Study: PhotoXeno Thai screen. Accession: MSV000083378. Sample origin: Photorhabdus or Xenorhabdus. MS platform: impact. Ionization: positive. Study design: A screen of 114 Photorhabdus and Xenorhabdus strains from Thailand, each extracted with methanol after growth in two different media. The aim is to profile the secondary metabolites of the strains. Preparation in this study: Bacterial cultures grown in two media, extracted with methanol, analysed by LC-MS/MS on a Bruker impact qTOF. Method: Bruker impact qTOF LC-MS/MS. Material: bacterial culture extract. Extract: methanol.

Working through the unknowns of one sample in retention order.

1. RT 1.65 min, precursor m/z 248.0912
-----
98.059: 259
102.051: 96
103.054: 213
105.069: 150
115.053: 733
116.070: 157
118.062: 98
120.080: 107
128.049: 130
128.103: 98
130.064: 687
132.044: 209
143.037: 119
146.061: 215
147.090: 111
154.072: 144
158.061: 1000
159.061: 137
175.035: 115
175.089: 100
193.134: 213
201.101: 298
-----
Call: Best ion formula, uncertain: C13H14NO4+. A better scan would help confirm this.
Assigned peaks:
146.061 = C9H8NO+
132.044 = C8H6NO+
130.064 = C9H8N+
128.049 = C9H6N+
120.080 = C8H10N+
116.070 = C5H10NO2+
115.053 = C9H7+
105.069 = C8H9+
103.054 = C8H7+
98.059 = C5H8NO+

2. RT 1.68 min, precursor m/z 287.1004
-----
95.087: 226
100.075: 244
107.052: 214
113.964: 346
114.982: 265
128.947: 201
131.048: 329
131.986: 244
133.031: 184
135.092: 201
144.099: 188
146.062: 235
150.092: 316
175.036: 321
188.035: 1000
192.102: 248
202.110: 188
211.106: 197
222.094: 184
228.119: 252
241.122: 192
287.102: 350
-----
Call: No formula scored well. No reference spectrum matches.

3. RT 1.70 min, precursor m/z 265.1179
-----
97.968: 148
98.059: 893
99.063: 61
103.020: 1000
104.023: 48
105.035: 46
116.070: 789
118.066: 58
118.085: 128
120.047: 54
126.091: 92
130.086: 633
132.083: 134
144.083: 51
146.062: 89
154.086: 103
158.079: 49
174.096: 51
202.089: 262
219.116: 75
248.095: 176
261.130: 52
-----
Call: Low-mass fragments fit 118.085 C5H12NO2+, 116.070 C5H10NO2+. Formula candidates: C10H21N2O4S+ (92% of fragment height). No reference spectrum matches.

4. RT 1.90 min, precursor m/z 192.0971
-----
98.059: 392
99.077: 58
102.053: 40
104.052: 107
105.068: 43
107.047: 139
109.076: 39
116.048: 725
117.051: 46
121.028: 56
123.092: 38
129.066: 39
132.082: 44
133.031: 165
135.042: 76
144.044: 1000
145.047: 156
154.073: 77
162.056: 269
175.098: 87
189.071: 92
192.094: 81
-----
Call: Best ion formula, uncertain: C9H15NNaO2+. Another ion of the same compound would help confirm this. Much of the strong signal is not assigned to this ion.

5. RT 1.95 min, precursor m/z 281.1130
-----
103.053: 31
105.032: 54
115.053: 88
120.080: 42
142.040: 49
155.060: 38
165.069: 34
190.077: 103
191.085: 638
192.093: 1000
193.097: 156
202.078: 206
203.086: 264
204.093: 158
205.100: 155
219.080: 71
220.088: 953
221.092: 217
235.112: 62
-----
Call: Best ion formula, uncertain: C13H17N2O5+. A better scan would help confirm this. Much of the strong signal is not assigned to this ion.

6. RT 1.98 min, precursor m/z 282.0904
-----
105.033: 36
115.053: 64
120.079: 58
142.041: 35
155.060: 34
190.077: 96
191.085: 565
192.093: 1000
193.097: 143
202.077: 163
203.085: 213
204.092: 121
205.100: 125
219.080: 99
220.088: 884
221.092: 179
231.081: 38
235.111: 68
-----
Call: Reads as calcium adduct ion (CaC16H18O2+).

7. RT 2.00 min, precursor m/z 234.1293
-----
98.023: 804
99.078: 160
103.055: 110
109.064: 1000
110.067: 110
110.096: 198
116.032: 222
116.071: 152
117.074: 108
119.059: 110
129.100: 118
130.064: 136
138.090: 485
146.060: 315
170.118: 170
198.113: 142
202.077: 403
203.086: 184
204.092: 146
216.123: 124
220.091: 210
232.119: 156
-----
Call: Precursor loses CH5N to 203.086. Low-mass fragments fit 116.071 C5H10NO2+, 116.032 C4H6NO3+. Formula candidates: C10H20NO5+ (73% of fragment height). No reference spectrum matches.

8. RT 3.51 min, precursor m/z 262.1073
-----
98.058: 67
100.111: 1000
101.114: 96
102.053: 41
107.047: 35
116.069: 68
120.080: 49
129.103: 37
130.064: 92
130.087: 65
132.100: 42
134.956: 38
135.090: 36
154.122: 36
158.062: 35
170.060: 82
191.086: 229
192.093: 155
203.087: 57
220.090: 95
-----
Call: Low-mass fragments fit 116.069 C5H10NO2+, 100.111 C6H14N+. No formula scored well. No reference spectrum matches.

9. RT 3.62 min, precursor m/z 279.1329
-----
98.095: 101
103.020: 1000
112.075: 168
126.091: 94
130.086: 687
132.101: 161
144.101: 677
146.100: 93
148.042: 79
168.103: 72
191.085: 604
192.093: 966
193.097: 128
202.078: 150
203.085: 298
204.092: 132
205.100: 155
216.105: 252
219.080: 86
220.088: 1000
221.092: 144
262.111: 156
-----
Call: Low-mass fragments fit 98.095 C6H12N+. Formula candidates: C11H23N2O4S+ (100% of fragment height). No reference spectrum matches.

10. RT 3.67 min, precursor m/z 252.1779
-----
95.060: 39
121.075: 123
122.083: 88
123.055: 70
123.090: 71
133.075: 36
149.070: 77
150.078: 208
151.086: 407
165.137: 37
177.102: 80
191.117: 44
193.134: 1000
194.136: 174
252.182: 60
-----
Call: No formula scored well. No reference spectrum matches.

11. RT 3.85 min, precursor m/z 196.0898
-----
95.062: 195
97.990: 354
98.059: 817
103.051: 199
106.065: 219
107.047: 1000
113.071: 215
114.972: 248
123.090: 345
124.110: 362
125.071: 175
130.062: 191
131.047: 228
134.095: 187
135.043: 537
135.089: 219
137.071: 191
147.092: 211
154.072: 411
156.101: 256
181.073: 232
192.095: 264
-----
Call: No formula scored well. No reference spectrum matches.

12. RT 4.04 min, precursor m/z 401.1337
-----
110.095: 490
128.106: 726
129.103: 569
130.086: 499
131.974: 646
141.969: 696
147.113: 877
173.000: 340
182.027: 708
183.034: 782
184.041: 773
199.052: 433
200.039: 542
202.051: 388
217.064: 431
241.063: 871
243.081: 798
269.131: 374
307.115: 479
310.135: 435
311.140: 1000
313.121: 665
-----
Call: No formula scored well. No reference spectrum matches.

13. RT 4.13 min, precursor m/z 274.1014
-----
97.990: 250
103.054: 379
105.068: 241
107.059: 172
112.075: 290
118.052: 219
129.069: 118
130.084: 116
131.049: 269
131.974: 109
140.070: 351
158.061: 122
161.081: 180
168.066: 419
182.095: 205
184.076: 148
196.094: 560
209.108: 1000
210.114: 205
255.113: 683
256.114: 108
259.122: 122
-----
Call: Best ion formula, uncertain: C13H17NNaO4+. Another ion of the same compound would help confirm this.

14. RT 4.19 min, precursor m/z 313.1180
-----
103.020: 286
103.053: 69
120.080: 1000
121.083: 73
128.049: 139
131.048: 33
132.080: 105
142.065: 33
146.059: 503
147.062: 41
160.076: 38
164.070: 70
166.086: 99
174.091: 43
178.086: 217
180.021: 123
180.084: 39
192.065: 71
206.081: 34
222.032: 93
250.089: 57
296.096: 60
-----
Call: Ion C14H21N2O4S+, likely [M+H]+ of C14H20N2O4S; structure open.
Assigned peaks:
296.096 = C14H18NO4S+ loss of NH3
250.089 = C13H16NO2S+ loss of CH5NO2
192.065 = C10H10NO3+
178.086 = C10H12NO2+
174.091 = C11H12NO+
166.086 = C9H12NO2+
164.070 = C9H10NO2+
146.059 = C9H8NO+
132.080 = C9H10N+
128.049 = C9H6N+
120.080 = C8H10N+
103.053 = C8H7+
103.020 = C4H7OS+
Structure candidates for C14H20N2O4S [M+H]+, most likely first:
CSCC(N)C(O)C(=O)NC(Cc1ccccc1)C(=O)O (in silico), p=10%
other, p=90%

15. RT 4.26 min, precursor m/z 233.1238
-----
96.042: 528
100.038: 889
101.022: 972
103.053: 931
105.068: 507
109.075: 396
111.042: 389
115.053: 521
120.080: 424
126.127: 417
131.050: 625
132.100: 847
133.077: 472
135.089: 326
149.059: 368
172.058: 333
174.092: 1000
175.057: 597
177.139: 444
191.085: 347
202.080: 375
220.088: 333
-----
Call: Tentatively Cyclo(proline-leucine), CC(C)CC1NC(=O)C2CCCN2C1=O or a related isomer (C11H18N2O2, [M+Na]+). Another ion of the same compound would help confirm this.
Assigned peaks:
202.080 = C10H13NNaO2+ loss of CH5N
174.092 = C11H12NO+ loss of H6NNaO
149.059 = C9H9O2+ loss of C2H9N2Na
135.089 = C6H12N2Na+ loss of C5H6O2
133.077 = C8H9N2+
132.100 = C6H14NO2+
131.050 = C9H7O+
126.127 = C8H16N+
120.080 = C8H10N+
115.053 = C9H7+
103.053 = C8H7+

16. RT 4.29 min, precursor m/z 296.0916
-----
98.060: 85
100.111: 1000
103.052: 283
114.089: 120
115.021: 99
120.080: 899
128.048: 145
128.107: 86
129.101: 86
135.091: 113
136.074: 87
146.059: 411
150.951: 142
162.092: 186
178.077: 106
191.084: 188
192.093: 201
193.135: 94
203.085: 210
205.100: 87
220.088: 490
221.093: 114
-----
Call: Best ion formula, uncertain: C14H18NO4S+. Another ion of the same compound would help confirm this.
Assigned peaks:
162.092 = C10H12NO+
146.059 = C9H8NO+
136.074 = C8H10NO+
128.107 = C7H14NO+
128.048 = C9H6N+
120.080 = C8H10N+
115.021 = C5H7OS+
114.089 = C6H12NO+
103.052 = C8H7+
100.111 = C6H14N+
98.060 = C5H8NO+

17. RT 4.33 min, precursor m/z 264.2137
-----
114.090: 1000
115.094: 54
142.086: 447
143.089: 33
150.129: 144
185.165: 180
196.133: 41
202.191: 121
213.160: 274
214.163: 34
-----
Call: Formula candidates: C13H30NO4+ (49% of fragment height). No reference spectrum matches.

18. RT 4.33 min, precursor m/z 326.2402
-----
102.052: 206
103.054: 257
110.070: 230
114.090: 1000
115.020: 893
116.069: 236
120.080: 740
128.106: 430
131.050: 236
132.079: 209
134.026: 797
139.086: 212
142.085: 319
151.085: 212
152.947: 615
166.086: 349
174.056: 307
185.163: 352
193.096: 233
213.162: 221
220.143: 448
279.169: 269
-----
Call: Low-mass fragments fit 116.069 C5H10NO2+, 103.054 C8H7+, 102.052 C4H8NO2+. No formula scored well. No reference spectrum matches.

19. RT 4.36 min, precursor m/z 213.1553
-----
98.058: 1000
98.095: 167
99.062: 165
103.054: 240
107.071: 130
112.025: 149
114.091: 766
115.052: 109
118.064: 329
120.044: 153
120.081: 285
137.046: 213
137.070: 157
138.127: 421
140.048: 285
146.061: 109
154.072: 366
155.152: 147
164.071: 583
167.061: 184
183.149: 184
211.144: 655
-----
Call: Low-mass fragments fit 155.152 C9H19N2+. No formula scored well. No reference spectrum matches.

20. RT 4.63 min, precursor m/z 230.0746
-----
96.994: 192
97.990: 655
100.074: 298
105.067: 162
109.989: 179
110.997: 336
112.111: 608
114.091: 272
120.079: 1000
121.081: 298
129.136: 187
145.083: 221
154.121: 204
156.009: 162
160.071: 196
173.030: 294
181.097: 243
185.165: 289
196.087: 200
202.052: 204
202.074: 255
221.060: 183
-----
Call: Precursor loses H2S to 196.087. No formula scored well. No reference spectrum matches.

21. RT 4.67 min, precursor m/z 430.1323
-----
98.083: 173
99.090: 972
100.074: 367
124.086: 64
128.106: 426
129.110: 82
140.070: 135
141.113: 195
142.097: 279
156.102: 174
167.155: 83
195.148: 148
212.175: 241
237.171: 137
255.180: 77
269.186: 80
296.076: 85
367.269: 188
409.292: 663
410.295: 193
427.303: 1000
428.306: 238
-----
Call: Best ion formula, uncertain: C19H20N5O7+. A better scan would help confirm this.

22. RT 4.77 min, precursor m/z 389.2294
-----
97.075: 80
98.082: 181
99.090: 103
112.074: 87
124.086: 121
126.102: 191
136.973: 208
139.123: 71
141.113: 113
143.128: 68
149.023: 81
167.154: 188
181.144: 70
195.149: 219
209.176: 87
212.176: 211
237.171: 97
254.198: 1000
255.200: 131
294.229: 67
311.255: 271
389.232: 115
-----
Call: Low-mass fragments fit 167.154 C10H19N2+, 139.123 C8H15N2+, 99.090 C5H11N2+. No formula scored well. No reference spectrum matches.
